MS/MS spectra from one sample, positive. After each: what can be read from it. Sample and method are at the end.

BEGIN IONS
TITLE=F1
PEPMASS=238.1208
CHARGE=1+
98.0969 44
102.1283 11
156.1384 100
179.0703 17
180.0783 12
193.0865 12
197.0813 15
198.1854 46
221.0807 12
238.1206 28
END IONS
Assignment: Small ions: 102.1283 C6H16N+, 98.0969 C6H12N+. No formula scored well. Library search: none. Retention time: 1.9 min.

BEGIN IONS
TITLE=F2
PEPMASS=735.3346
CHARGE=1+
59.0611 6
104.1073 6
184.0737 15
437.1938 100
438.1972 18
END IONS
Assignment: Small ions: 104.1073 C5H14NO+, 59.0611 C2H7N2+. No formula scored well. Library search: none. Retention time: 2.0 min.

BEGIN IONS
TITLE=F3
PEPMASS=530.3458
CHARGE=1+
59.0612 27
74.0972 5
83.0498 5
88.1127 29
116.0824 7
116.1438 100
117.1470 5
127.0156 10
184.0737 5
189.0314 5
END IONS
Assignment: Small ions: 116.1438 C7H18N+, 88.1127 C5H14N+, 59.0612 C2H7N2+. No formula scored well. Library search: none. Retention time: 2.2 min.

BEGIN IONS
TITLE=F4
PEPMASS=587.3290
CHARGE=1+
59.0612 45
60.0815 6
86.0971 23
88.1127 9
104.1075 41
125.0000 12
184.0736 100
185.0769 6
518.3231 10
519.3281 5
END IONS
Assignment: Small ions: 104.1075 C5H14NO+, 88.1127 C5H14N+, 86.0971 C5H12N+, 60.0815 C3H10N+, 59.0612 C2H7N2+. No formula scored well. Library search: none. Retention time: 2.3 min.

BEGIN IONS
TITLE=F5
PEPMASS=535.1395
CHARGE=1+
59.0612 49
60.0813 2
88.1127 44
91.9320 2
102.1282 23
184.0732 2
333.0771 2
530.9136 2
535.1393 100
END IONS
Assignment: Small ions: 102.1282 C6H16N+, 88.1127 C5H14N+, 59.0612 C2H7N2+. Candidate ion formulas, none certain: C20H27N2O15+ (score 0.12, explains 81%). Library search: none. Retention time: 2.6 min.

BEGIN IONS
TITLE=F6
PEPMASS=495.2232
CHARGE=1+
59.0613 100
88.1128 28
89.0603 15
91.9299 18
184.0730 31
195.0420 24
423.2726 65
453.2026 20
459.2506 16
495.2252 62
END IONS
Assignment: Losses from the precursor: HCl to 459.2506. Small ions: 89.0603 C4H9O2+, 88.1128 C5H14N+, 59.0613 C2H7N2+. No formula scored well. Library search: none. Retention time: 2.6 min.

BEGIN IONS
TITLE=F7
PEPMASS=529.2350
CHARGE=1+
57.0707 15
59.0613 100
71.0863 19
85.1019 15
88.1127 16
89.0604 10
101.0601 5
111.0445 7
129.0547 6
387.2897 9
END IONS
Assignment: Small ions: 89.0604 C4H9O2+, 88.1127 C5H14N+, 85.1019 C6H13+, 71.0863 C5H11+, 59.0613 C2H7N2+, 57.0707 C4H9+. Candidate ion formulas, none certain: C19H37N4O13+ (score 0.11, explains 85%). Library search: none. Retention time: 3.3 min.

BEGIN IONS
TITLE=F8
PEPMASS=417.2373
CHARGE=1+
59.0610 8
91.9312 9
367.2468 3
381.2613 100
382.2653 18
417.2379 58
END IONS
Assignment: Losses from the precursor: HCl to 381.2613. Small ions: 59.0610 C2H7N2+. No formula scored well. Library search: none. Retention time: 3.3 min.

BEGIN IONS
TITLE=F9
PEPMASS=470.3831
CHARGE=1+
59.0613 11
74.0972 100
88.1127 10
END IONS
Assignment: Small ions: 88.1127 C5H14N+, 74.0972 C4H12N+, 59.0613 C2H7N2+. No formula scored well. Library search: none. Retention time: 3.6 min.

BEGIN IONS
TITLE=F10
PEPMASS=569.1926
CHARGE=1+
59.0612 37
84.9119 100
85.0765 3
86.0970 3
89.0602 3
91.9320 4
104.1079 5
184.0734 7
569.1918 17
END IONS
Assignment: Small ions: 104.1079 C5H14NO+, 59.0612 C2H7N2+. No formula scored well. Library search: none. Retention time: 3.8 min.

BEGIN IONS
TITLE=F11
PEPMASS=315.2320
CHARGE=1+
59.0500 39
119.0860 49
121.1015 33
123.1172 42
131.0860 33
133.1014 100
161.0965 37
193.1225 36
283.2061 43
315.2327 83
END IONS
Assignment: Losses from the precursor: CH4O to 283.2061. C21H31O2+; most likely C21H30O2 as [M+H]+. No structure assigned. Retention time: 3.8 min.
Structure candidates, most likely first: COC(=O)C=C(C)C=CC=C(C)C=CC1C(C)=CCCC1(C)C as [M+H]+ (in silico), p=13%; COC(=O)C=C(C)C=CC=C(C)C=CC1C(C)C(O)CCC1(C)C as [M+H-H2O]+, p=5%; COC(C)C1=C(C=CC(C)=CC=CC(C)=CC=O)C(C)(C)CC1 as [M+H]+, p=4%; other, p=78%

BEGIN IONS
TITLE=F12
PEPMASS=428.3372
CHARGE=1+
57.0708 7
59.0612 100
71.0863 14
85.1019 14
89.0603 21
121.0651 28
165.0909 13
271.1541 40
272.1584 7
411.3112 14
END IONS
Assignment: Losses from the precursor: NH3 to 411.3112. C24H46NO5+; most likely C24H42O5 as [M+NH4]+. No structure assigned. Retention time: 3.9 min.

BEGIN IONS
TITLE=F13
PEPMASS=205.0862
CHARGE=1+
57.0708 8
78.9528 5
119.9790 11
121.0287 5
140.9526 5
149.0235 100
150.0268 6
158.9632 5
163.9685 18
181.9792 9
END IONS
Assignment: Losses from the precursor: C4H8 to 149.0235. Fragments: 149.0235 C8H5O3+, 121.0287 C7H5O2+, 57.0708 C4H9+. [M+H-H2O]+ of C12H14O4; a weak lead is Monobutyl phthalate, CCCCOC(=O)c1ccccc1C(=O)O or something close to it. Retention time: 4.1 min.
Structure candidates for C12H14O4 [M+H-H2O]+, most likely first: Monobutyl phthalate, CCCCOC(=O)c1ccccc1C(=O)O, p=21%; other, p=79%

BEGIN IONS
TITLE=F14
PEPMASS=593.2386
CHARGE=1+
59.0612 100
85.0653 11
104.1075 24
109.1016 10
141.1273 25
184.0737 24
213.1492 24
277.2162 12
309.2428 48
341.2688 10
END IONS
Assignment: Small ions: 109.1016 C8H13+, 104.1075 C5H14NO+, 59.0612 C2H7N2+. Candidate ion formulas, none certain: C21H41N2O17+ (score 0.15, explains 93%). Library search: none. Retention time: 4.3 min.

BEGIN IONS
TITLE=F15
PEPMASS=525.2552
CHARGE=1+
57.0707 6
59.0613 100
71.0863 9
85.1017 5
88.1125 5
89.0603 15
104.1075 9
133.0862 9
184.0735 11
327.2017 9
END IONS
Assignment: Small ions: 104.1075 C5H14NO+, 89.0603 C4H9O2+, 71.0863 C5H11+, 59.0613 C2H7N2+, 57.0707 C4H9+. No formula scored well. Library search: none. Retention time: 4.5 min.

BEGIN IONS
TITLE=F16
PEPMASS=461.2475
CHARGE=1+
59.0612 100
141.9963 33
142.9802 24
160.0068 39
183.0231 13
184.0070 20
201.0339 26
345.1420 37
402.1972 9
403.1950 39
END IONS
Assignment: Small ions: 59.0612 C2H7N2+. Candidate ion formulas, none certain: C25H37N2O4S+ (score 0.15, explains 87%). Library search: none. Retention time: 4.8 min.

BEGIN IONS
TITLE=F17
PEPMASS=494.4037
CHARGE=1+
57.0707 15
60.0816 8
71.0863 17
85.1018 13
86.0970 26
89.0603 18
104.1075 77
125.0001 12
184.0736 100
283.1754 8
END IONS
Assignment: Small ions: 104.1075 C5H14NO+, 89.0603 C4H9O2+, 86.0970 C5H12N+, 85.1018 C6H13+, 71.0863 C5H11+, 60.0816 C3H10N+, 57.0707 C4H9+. No formula scored well. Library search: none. Retention time: 5.0 min.

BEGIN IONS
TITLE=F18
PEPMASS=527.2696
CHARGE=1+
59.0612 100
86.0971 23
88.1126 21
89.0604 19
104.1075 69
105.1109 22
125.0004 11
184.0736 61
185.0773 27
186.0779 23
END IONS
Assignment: Small ions: 104.1075 C5H14NO+, 89.0604 C4H9O2+, 88.1126 C5H14N+, 86.0971 C5H12N+, 59.0612 C2H7N2+. No formula scored well. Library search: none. Retention time: 5.2 min.

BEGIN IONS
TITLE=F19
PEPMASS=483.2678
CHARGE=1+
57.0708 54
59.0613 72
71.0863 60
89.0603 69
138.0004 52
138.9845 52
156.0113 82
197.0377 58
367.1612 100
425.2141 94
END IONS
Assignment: Small ions: 89.0603 C4H9O2+, 71.0863 C5H11+, 59.0613 C2H7N2+, 57.0708 C4H9+. No formula scored well. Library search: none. Retention time: 5.4 min.

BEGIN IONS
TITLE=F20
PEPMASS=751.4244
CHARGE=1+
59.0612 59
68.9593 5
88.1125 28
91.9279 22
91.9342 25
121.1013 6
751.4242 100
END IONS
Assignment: Small ions: 121.1013 C9H13+, 88.1125 C5H14N+, 59.0612 C2H7N2+. No formula scored well. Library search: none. Retention time: 5.6 min.

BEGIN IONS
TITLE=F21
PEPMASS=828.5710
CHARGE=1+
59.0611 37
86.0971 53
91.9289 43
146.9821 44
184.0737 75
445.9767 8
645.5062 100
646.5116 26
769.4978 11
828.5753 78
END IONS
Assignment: Losses from the precursor: C3H9N to 769.4978. Fragments: 769.4978 C40H75NaO10P+, 146.9821 C2H5NaO4P+, 86.0971 C5H12N+. A weak lead: PC 35:1;O2, C43H84NO10P, [M+Na]+. Retention time: 6.0 min.

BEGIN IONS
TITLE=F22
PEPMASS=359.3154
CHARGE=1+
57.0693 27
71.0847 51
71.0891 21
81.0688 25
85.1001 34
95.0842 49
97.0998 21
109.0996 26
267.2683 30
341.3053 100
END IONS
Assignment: Losses from the precursor: H2O to 341.3053. Ion formula probably C21H43O4+. This ion alone may not settle the call. Retention time: 6.8 min.

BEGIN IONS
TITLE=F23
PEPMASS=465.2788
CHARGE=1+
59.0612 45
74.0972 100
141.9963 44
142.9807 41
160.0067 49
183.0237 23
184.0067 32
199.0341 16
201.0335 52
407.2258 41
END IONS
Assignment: Small ions: 74.0972 C4H12N+, 59.0612 C2H7N2+. Candidate ion formulas, none certain: C25H41N2O4S+ (score 0.18, explains 93%). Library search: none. Retention time: 6.9 min.

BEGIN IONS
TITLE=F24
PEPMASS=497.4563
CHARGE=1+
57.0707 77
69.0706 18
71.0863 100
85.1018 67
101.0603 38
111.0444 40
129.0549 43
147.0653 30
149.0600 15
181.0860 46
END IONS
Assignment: Ion formula probably C31H61O4+. Retention time: 9.3 min.

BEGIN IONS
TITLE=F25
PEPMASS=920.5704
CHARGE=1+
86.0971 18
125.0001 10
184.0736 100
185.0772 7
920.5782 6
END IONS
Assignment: Ion formula probably C50H83NO12P+. Retention time: 9.8 min.
Structure candidates, most likely first: CCC=CCC=CCC=CCC=CCC=CCC=CCCC(=O)OCC(COP(=O)(O)OCC[N+](C)(C)C)OC(=O)CCCC=CCC1C(O)CC(O)OC1C=CC(O)CCCCC as [M+H]+, p=5%; CCC=CCC=CCC=CCC=CCC=CCC=CCCC(=O)OCC(COP(=O)(O)OCC[N+](C)(C)C)OC(=O)CCCCC(=O)CC1C(O)CC(O)C1C=CC(O)CCCCC as [M+H]+, p=4%; CCC=CCC=CCC=CCC=CCC=CCC=CCCC(=O)OC(COC(=O)CCCC=CCC1C(O)CC(O)OC1C=CC(O)CCCCC)COP(=O)([O-])OCC[N+](C)(C)C as [M+H]+, p=3%; other, p=88%

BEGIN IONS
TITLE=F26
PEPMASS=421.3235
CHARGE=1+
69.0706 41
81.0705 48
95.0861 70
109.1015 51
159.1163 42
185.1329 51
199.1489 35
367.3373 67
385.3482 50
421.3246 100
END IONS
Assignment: Losses from the precursor: HCl to 385.3482. Ion formula probably C27H46ClO+. Retention time: 10.0 min.

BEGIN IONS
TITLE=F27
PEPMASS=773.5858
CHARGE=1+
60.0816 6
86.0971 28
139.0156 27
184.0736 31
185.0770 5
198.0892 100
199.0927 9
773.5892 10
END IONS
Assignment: The ion is C43H83NO8P+. The selected precursor is its M+1 isotope peak. Retention time: 12.4 min.

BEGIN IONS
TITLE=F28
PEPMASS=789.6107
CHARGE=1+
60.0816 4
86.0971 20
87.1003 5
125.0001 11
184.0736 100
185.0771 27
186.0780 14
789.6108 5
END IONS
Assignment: Ion formula probably C43H86N2O8P+. This ion alone may not settle the call. Retention time: 13.2 min.

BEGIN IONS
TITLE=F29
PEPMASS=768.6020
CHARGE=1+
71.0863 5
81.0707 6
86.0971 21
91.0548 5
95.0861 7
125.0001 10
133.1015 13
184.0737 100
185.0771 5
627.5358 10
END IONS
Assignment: Small ions: 133.1015 C10H13+, 95.0861 C7H11+, 91.0548 C7H7+, 86.0971 C5H12N+, 81.0707 C6H9+. No formula scored well. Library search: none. Retention time: 13.3 min.

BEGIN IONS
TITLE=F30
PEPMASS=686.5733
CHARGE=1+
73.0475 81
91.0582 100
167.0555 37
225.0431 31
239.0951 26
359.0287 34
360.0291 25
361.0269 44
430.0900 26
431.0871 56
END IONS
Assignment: Ion formula probably C43H76NO5+. This scan alone may not settle the call. Some main peaks are unassigned, so the spectrum may be mixed. Retention time: 13.4 min.

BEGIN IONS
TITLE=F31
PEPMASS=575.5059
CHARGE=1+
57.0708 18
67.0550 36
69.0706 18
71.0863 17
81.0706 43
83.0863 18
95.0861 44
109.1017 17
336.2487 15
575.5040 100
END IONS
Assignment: Small ions: 109.1017 C8H13+, 95.0861 C7H11+, 83.0863 C6H11+, 81.0706 C6H9+, 71.0863 C5H11+, 69.0706 C5H9+, 67.0550 C5H7+, 57.0708 C4H9+. No formula scored well. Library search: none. Retention time: 13.5 min.

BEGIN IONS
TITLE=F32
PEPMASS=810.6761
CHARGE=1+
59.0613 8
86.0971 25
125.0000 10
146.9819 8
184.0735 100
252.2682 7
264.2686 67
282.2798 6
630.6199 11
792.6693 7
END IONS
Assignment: Losses from the precursor: C6H12O6 to 630.6199. Small ions: 86.0971 C5H12N+, 59.0613 C2H7N2+. No formula scored well. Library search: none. Retention time: 14.0 min.

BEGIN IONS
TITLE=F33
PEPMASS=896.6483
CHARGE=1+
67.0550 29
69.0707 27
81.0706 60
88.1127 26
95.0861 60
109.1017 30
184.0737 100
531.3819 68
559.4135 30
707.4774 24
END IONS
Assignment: Ion formula probably C52H92NNaO7P+. This ion alone may not settle the call. Retention time: 14.0 min.

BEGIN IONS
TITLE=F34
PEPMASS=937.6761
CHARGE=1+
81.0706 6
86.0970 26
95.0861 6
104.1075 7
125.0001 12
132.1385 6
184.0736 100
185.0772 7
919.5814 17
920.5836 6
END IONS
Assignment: Small ions: 132.1385 C7H18NO+, 104.1075 C5H14NO+, 95.0861 C7H11+, 86.0970 C5H12N+, 81.0706 C6H9+. No formula scored well. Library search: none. Retention time: 14.0 min.

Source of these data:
Organism or sample type: Homo sapiens
Mass spectrometer: Q-Exactive
Study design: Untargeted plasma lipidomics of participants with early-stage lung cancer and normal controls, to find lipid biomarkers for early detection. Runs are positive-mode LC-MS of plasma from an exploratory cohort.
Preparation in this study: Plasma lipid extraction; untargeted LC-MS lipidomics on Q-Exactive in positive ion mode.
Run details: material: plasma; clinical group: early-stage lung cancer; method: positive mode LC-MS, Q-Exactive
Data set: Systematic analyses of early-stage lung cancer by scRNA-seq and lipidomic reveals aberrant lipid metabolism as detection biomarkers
